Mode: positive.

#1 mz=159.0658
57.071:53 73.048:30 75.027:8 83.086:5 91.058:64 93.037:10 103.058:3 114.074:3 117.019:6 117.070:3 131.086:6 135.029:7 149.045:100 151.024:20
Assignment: By mass alone: 117.019 C4H5O4+, 57.071 C4H9+. No formula scored well. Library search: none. tR 0.1 min.

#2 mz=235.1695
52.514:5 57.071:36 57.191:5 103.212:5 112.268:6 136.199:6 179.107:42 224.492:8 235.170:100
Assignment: Neutral losses: C4H8 to 179.107. Main product ions: 179.107 C11H15O2+, 57.071 C4H9+. Tentatively 3,5-Ditert-butyl-4-hydroxybenzaldehyde, CC(C)(C)c1cc(C=O)cc(C(C)(C)C)c1O or a related isomer (C15H22O2, [M+H]+). tR 0.1 min.
Chance of each structure for C15H22O2 [M+H]+: 3,5-Ditert-butyl-4-hydroxybenzaldehyde, CC(C)(C)c1cc(C=O)cc(C(C)(C)C)c1O, p=44% | 3,5-Di-tert-butylsalicylaldehyde, CC(C)(C)c1cc(C=O)c(O)c(C(C)(C)C)c1, p=6% | not listed, p=50%

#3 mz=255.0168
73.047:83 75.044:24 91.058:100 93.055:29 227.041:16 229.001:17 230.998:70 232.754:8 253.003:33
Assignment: By mass alone: 93.055 C3H9O3+, 75.044 C3H7O2+. No formula scored well. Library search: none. tR 0.1 min.

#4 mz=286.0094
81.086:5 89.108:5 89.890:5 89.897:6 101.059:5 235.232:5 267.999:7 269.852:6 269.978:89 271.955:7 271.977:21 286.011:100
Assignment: Reads as inorganic or metal-containing ion. tR 0.2 min.

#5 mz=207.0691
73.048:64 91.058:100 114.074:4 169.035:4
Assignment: Reads as metal adduct ion. tR 0.3 min.

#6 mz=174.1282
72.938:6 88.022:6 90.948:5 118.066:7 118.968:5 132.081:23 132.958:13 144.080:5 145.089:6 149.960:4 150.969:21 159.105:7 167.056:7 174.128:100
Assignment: Neutral losses: C3H6 to 132.081, C4H8 to 118.066. Fragment formulas: 132.081 C9H10N+, 118.066 C8H8N+. [M+H]+ of C12H15N; best candidate, uncertain: 2,2,4-Trimethyl-1,2-dihydroquinoline, CC1=CC(C)(C)Nc2ccccc21. tR 0.3 min.

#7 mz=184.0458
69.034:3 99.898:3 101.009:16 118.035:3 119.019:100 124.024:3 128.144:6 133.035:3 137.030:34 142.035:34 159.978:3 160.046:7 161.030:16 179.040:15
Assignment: Reads as magnesium adduct ion (MgC6H10NO4+). tR 0.8 min.

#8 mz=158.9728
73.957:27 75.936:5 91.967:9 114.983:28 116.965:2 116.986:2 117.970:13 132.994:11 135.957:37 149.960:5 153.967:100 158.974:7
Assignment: Reads as inorganic or metal-containing ion. tR 0.8 min.

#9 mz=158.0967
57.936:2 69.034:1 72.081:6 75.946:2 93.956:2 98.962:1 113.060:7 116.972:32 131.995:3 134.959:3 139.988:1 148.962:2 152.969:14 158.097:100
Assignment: No formula scored well. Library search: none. tR 0.9 min.

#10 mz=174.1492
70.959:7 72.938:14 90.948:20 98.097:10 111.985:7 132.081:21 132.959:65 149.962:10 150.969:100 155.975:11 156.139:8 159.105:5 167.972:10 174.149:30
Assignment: Tentative composition C9H20NO2+. Much of the strong signal is not assigned to this ion. tR 0.9 min.

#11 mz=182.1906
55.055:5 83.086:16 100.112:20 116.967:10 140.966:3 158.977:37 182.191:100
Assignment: Fragments: 100.112 C6H14N+, 83.086 C6H11+, 55.055 C4H7+. The ion is C12H24N+. tR 1.0 min.

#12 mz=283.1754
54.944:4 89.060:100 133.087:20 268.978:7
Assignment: Peaks explained: 133.087 C6H13O3+, 89.060 C4H9O2+. [M+H]+ of C12H26O7, probably Hexaethylene glycol, OCCOCCOCCOCCOCCOCCO. Likely class: Organooxygen compounds. tR 1.0 min.
Chance of each structure for C12H26O7 [M+H]+: Hexaethylene glycol, OCCOCCOCCOCCOCCOCCO, p=86% | not listed, p=14%

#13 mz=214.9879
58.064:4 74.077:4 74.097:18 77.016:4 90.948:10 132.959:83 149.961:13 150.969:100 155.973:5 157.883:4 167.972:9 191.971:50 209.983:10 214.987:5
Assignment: Reads as inorganic or metal-containing ion. tR 1.1 min.

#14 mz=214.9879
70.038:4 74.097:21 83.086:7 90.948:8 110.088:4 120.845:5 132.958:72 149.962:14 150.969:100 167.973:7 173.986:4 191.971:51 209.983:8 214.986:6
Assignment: Reads as inorganic or metal-containing ion. tR 3.7 min.

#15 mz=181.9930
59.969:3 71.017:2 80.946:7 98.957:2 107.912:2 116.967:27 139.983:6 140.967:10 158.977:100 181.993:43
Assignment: Reads as inorganic or metal-containing ion. tR 3.7 min.

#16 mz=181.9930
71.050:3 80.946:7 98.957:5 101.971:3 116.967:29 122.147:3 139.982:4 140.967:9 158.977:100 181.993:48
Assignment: Reads as inorganic or metal-containing ion. tR 4.1 min.

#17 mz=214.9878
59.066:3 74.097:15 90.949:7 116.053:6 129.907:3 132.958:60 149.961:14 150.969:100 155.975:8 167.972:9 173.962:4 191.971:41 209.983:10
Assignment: Reads as inorganic or metal-containing ion. tR 4.4 min.

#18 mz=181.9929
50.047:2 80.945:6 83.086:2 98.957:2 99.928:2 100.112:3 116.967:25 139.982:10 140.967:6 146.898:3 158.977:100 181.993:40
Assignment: Reads as inorganic or metal-containing ion. tR 4.6 min.

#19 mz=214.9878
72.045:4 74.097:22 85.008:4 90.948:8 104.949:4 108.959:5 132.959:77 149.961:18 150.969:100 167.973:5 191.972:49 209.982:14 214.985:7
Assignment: Reads as inorganic or metal-containing ion. tR 5.0 min.

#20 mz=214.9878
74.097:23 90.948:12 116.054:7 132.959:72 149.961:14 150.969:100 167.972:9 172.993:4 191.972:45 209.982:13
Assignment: Reads as inorganic or metal-containing ion. tR 5.4 min.

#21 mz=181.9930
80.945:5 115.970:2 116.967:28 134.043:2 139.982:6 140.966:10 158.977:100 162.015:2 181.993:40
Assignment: Reads as inorganic or metal-containing ion. tR 5.7 min.

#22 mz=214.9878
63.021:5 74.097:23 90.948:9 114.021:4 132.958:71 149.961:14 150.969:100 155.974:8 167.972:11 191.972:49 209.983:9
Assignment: Reads as inorganic or metal-containing ion. tR 6.1 min.

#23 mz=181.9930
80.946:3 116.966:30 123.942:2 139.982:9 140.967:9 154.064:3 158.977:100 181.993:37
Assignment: Reads as inorganic or metal-containing ion. tR 6.1 min.

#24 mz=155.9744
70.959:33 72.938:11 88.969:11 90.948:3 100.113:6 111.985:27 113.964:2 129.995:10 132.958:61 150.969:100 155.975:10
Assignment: Reads as inorganic or metal-containing ion. tR 7.8 min.

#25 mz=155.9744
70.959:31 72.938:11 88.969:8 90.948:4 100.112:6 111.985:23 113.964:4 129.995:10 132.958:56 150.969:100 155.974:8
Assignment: Reads as inorganic or metal-containing ion. tR 8.5 min.

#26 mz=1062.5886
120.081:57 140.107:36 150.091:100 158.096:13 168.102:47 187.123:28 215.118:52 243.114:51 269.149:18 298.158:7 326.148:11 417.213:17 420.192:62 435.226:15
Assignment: By mass alone: 150.091 C9H12NO+, 140.107 C8H14NO+, 120.081 C8H10N+. No formula scored well. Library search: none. tR 8.8 min.

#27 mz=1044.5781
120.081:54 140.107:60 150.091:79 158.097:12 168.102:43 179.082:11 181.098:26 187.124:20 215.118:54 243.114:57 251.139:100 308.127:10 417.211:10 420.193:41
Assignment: By mass alone: 158.097 C11H12N+, 140.107 C8H14NO+, 120.081 C8H10N+. No formula scored well. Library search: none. tR 9.1 min.

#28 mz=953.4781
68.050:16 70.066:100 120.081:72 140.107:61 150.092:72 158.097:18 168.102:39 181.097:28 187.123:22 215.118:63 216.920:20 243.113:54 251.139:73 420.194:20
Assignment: Assigned ions: 251.139 C13H19N2O3+, 215.118 C13H15N2O+, 150.092 C9H12NO+, 140.107 C8H14NO+, 120.081 C8H10N+, 70.066 C4H8N+. Tentative composition C50H65N8O11+. tR 9.1 min.

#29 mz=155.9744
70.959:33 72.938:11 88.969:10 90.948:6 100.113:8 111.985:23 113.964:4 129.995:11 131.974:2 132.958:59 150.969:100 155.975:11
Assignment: Reads as inorganic or metal-containing ion. tR 9.4 min.

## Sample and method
Acquired on: Q Exactive HF
This injection: dose: 100 ug/mL; run type: standard; material: rivulariapeptolide 1155
Data set: Native Metabolomics - Chymotrypsin Binding Validation Experiments
